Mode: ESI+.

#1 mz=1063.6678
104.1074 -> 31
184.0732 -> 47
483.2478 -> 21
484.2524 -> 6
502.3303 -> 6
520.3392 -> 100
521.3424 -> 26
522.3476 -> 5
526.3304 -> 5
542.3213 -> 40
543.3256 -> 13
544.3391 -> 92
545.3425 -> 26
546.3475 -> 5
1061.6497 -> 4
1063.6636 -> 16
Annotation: Best ion formula, uncertain: C52H100N2NaO14P2+. The selected precursor is its M+2 isotope peak. Retention 6.6 min.

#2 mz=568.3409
104.1075 -> 23 [C5H14NO+]
125.0003 -> 5 [C2H6O4P+]
146.9818 -> 6
184.0728 -> 100 [C5H15NO4P+]
185.0771 -> 6
507.2466 -> 26
508.2504 -> 8
550.3278 -> 3
568.3394 -> 9 [C30H51NO7P+ (precursor)]
Annotation: Likely the lipid LPC 22:6 (C30H50NO7P, [M+H]+). Retention 6.7 min.

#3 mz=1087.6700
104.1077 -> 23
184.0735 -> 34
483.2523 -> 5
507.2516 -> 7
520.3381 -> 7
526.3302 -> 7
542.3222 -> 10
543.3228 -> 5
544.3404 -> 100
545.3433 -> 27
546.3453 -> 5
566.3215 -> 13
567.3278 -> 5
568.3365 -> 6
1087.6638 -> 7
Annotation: Composition C56H101N2O14P2+; not identified further. Much of the strong signal is not assigned to this ion. Retention 6.7 min.

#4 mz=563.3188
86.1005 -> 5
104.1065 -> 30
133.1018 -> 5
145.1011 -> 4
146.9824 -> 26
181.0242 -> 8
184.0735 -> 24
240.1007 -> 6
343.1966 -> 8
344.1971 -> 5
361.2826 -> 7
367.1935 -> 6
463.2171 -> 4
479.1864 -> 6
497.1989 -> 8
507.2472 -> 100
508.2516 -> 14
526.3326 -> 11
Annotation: Small ions: 133.1018 C10H13+, 104.1065 C5H14NO+. Often a marker: 104.1065 (choline); isomers are possible. Retention 6.7 min.

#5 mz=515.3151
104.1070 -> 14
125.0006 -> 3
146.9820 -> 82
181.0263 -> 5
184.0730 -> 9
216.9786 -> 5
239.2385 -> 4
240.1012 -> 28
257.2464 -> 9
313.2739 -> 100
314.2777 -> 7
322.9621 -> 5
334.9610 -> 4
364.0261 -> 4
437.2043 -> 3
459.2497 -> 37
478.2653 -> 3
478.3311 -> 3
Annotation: Mass differences fit C4H8 to 459.2497. Small ions: 104.1070 C5H14NO+. Retention 6.8 min.

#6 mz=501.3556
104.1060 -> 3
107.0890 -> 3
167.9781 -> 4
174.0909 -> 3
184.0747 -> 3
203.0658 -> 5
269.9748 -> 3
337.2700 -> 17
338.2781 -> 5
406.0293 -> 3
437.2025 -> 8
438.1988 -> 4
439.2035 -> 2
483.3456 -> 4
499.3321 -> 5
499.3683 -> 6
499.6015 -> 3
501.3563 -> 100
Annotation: Best ion formula, uncertain: C29H50NaO5+. Another ion of the same compound would help confirm this. Retention 7.0 min.

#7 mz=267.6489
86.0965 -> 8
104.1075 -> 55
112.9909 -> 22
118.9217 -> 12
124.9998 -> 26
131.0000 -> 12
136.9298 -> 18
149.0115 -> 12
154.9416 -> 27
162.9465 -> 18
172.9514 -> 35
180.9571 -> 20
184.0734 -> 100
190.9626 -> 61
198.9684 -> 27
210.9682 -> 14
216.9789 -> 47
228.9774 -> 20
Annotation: Reads as inorganic or metal-containing ion. This scan alone may not settle the call. Retention 7.1 min.

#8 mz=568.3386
86.0978 -> 5 [C5H12N+]
104.1061 -> 31 [C5H14NO+]
124.9992 -> 3
146.9821 -> 31 [C2H5NaO4P+]
184.0723 -> 60
185.0797 -> 5
363.2864 -> 8 [C21H40NaO3+]
364.2876 -> 5
385.2713 -> 5
509.2634 -> 100 [C25H43NaO7P+]
510.2654 -> 32
512.2755 -> 4
523.2392 -> 4
568.3354 -> 11 [C28H52NNaO7P+ (precursor)]
Annotation: Likely formula C28H52NO7P ([M+Na]+, ion C28H52NNaO7P+). Retention 7.1 min.

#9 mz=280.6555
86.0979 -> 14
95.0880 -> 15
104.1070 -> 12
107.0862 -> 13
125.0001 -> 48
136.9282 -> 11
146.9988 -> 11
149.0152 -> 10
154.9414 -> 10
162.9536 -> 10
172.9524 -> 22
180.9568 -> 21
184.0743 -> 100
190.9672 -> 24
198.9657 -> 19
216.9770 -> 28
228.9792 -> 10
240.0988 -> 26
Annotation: No confident match or formula. Retention 7.2 min.

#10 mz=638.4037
104.1062 -> 4
116.0463 -> 4
134.0607 -> 100 [C8H8NO+]
135.0585 -> 5
147.0436 -> 5 [C9H7O2+]
149.1320 -> 4 [C11H17+]
152.0706 -> 80 [C8H10NO2+]
153.0727 -> 6
163.1509 -> 4
205.1581 -> 6 [C14H21O+]
205.2059 -> 4
224.1367 -> 4
231.1426 -> 6
423.3283 -> 4
433.3049 -> 5
469.3300 -> 5 [C30H45O4+]
535.3036 -> 4 [C33H43O6+]
602.0178 -> 6
Annotation: Tentatively CNc1ccccc1C(=O)OC1CC2(C)C(O)CC3(C)C(C(=O)CC4C5(C)CCC(O)C(C)(CO)C5CCC43C)C2CC1(C)C=O or a related isomer (C38H55NO7, [M+H]+). Retention 7.3 min.
Candidates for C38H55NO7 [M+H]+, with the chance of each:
- CNc1ccccc1C(=O)OC1CC2(C)C(O)CC3(C)C(C(=O)CC4C5(C)CCC(O)C(C)(CO)C5CCC43C)C2CC1(C)C=O (0.25)
- CNc1ccccc1C(=O)OC1CC2(C)C(O)CC3(C)C4(C)CCC5C(C)(CO)C(O)CCC5(C)C4CC4OC43C2CC1(C)C=O (0.18)
- other (0.57)

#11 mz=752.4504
162.0215 -> 8 [C5H8NO3S+]
165.0909 -> 19 [C10H13O2+]
166.0925 -> 3
179.0489 -> 33
180.0477 -> 5 [C9H10NOS+]
233.0581 -> 11
291.0630 -> 4
308.0903 -> 100
309.0885 -> 7
310.0898 -> 5
427.3592 -> 6
Annotation: Likely formula C39H65N3O9S ([M+H]+, ion C39H66N3O9S+). Retention 7.3 min.

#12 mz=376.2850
107.0487 -> 9 [C7H7O+]
111.0475 -> 4
123.0440 -> 100 [C7H7O2+]
124.0487 -> 5
131.0450 -> 4
137.0600 -> 7 [C8H9O2+]
145.0643 -> 5 [C10H9O+]
147.0780 -> 3
149.0578 -> 13
159.0783 -> 4
163.0743 -> 15 [C10H11O2+]
189.0876 -> 3
285.1888 -> 3
303.1932 -> 7 [C19H27O3+]
376.2846 -> 16 [C23H38NO3+ (precursor)]
Annotation: Composition C23H38NO3+; not identified further. Class: Phenols. This scan alone may not settle the call. Retention 7.3 min.

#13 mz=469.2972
95.0853 -> 5 [C7H11+]
98.9846 -> 32 [H4O4P+]
133.1039 -> 8
155.0104 -> 100 [C3H8O5P+]
156.0120 -> 5
159.1201 -> 6
161.1299 -> 11
173.0256 -> 8
175.1452 -> 7
187.1476 -> 9 [C14H19+]
191.1371 -> 6
201.1647 -> 10 [C15H21+]
205.1573 -> 8 [C14H21O+]
229.0461 -> 6 [C6H14O7P+]
296.2964 -> 6
327.2835 -> 18
328.2924 -> 10
357.2006 -> 5
Annotation: A weak lead: LPG O-16:1, C22H45O8P, [M+H]+. This scan alone may not settle the call. Retention 7.4 min.

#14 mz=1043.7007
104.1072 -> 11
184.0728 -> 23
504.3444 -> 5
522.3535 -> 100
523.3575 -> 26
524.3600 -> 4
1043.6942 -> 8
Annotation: Composition C52H105N2O14P2+; not identified further. Much of the strong signal is not assigned to this ion. Retention 7.5 min.

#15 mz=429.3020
109.0654 -> 22 [C7H9O+]
145.1050 -> 24
149.0960 -> 27 [C10H13O+]
165.1278 -> 41 [C11H17O+]
181.1220 -> 26 [C11H17O2+]
185.1319 -> 26 [C14H17+]
189.1256 -> 47
203.1427 -> 24 [C14H19O+]
211.1505 -> 30
229.1585 -> 28 [C16H21O+]
249.1632 -> 25
267.1787 -> 50
285.1827 -> 54
286.1900 -> 26
315.2322 -> 30 [C21H31O2+]
393.2787 -> 49 [C27H37O2+]
411.2885 -> 100 [C27H39O3+]
412.2952 -> 29
Annotation: Likely formula C27H40O4 ([M+H]+, ion C27H41O4+). Retention 7.5 min.

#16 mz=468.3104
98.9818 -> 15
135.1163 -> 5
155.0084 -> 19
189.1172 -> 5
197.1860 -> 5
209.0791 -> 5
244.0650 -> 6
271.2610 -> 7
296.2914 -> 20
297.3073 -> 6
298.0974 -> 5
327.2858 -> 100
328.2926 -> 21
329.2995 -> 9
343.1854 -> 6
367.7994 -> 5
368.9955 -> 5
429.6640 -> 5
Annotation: Composition C22H47NO7P+; not identified further. Retention 7.5 min.

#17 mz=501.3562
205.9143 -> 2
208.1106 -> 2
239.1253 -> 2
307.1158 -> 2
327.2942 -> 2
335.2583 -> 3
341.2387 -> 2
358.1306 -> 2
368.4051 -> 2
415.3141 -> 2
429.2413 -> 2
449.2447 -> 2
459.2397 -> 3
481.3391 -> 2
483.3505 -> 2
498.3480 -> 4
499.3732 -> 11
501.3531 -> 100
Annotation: Composition C29H50NaO5+; not identified further. Another ion of the same compound would help confirm this. Retention 7.6 min.

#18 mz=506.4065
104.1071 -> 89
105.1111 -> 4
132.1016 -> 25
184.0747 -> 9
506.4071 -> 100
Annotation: Small ions: 104.1071 C5H14NO+. Often a marker: 104.1071 (choline); isomers are possible. Candidate ion formulas, none certain: C27H56NO7+ (80% of fragment height). Retention 7.6 min.

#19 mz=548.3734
87.1050 -> 4
100.0778 -> 4
123.1184 -> 7
146.9810 -> 10
147.9861 -> 5
165.0885 -> 6
166.0895 -> 5
184.0726 -> 100 [C5H15NO4P+]
185.0770 -> 4
217.1339 -> 5
272.9962 -> 5
306.9190 -> 5
328.1055 -> 4
476.0094 -> 5
477.2626 -> 4
486.2687 -> 15
487.2685 -> 5
504.3396 -> 5
Annotation: Best ion formula, uncertain: C28H55NO7P+. Retention 7.7 min.

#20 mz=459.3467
119.0853 -> 5 [C9H11+]
121.1023 -> 6 [C9H13+]
147.1164 -> 6 [C11H15+]
149.0972 -> 100 [C10H13O+]
150.0992 -> 11
165.0903 -> 18 [C10H13O2+]
177.0904 -> 6 [C11H13O2+]
195.1377 -> 10 [C12H19O2+]
201.1623 -> 7 [C15H21+]
205.1561 -> 5
359.3049 -> 6
397.2425 -> 13
398.2497 -> 5
415.2066 -> 6
415.2579 -> 11
433.2614 -> 20
434.2708 -> 10
451.2734 -> 7
Annotation: Best ion formula, uncertain: C29H47O4+. Retention 7.8 min.

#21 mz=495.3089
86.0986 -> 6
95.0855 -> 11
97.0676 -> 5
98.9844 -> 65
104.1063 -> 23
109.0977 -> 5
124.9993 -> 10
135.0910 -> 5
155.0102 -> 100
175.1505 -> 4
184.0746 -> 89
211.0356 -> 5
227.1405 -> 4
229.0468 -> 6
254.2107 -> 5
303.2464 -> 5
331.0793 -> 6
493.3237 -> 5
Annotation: Small ions: 104.1063 C5H14NO+, 95.0855 C7H11+. Often a marker: 104.1063 (choline); isomers are possible. Retention 7.9 min.

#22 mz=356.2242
103.0550 -> 8 [C8H7+]
117.0746 -> 9
121.1010 -> 4 [C9H13+]
131.0473 -> 12
135.0449 -> 100 [C8H7O2+]
136.0500 -> 11
141.0718 -> 4
149.0592 -> 4
159.0428 -> 7
161.0616 -> 7
173.0598 -> 9 [C11H9O2+]
174.0659 -> 4
175.0785 -> 4
185.0593 -> 4
187.0780 -> 5
257.1443 -> 7
275.1555 -> 18
293.1726 -> 4
Annotation: Composition C22H30NO3+; not identified further. This scan alone may not settle the call. Retention 8.0 min.

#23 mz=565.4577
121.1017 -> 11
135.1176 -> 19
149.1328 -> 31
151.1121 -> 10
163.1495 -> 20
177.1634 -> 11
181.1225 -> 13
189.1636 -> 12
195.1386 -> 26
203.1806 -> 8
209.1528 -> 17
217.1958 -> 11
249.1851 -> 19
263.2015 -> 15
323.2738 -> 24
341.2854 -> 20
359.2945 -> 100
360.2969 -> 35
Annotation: Small ions: 163.1495 C12H19+, 149.1328 C11H17+, 135.1176 C10H15+, 121.1017 C9H13+. Retention 8.1 min.

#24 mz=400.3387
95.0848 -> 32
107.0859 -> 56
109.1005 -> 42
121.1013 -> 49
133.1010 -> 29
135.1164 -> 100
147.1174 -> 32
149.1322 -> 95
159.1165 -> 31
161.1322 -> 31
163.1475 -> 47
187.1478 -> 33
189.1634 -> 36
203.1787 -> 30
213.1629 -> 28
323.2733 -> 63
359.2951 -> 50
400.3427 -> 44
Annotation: Small ions: 147.1174 C11H15+, 121.1013 C9H13+, 107.0859 C8H11+. Retention 8.1 min.

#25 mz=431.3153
107.0834 -> 12
133.1001 -> 20 [C10H13+]
145.1013 -> 15 [C11H13+]
147.1173 -> 25 [C11H15+]
149.0965 -> 17 [C10H13O+]
151.0766 -> 20 [C9H11O2+]
159.1165 -> 15 [C12H15+]
161.1328 -> 22 [C12H17+]
173.1313 -> 15 [C13H17+]
191.1076 -> 20 [C12H15O2+]
255.2130 -> 98 [C19H27+]
256.2127 -> 15
273.2214 -> 100 [C19H29O+]
274.2236 -> 17
281.2267 -> 18 [C21H29+]
299.2407 -> 26
395.2965 -> 17 [C27H39O2+]
415.3127 -> 21
Annotation: Tentatively Hecogenin, CC1CCC2(OC1)OC1CC3C4CCC5CC(O)CCC5(C)C4CC(=O)C3(C)C1C2C or a related isomer (C27H42O4, [M+H]+). Class: Steroids and steroid derivatives. Retention 8.2 min.
Candidates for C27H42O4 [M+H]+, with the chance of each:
- Hecogenin, CC1CCC2(OC1)OC1CC3C4CCC5CC(O)CCC5(C)C4CC(=O)C3(C)C1C2C (0.12)
- CC1CCC2(OC1)OC1CC3C4CCC5CCCCC5(C)C4CC(=O)C3(C)C1C2CO (0.11)
- CC1CCC2(OC1)OC1CC3C4CCC5CC(=O)CCC5(C)C4CCC3(C)C1C2(C)O (in silico) (0.03)
- other (0.74)

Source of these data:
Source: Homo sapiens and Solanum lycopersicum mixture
Instrument: maXis
Preparation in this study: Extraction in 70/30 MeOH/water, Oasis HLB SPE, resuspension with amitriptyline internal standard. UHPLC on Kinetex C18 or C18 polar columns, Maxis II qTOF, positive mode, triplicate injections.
This injection: serum percent: 75; material: mixture of human serum (NIST SRM 1950), human fecal extracts and tomato seedling extract; extract: 70/30 methanol/water, SPE Oasis HLB
Study: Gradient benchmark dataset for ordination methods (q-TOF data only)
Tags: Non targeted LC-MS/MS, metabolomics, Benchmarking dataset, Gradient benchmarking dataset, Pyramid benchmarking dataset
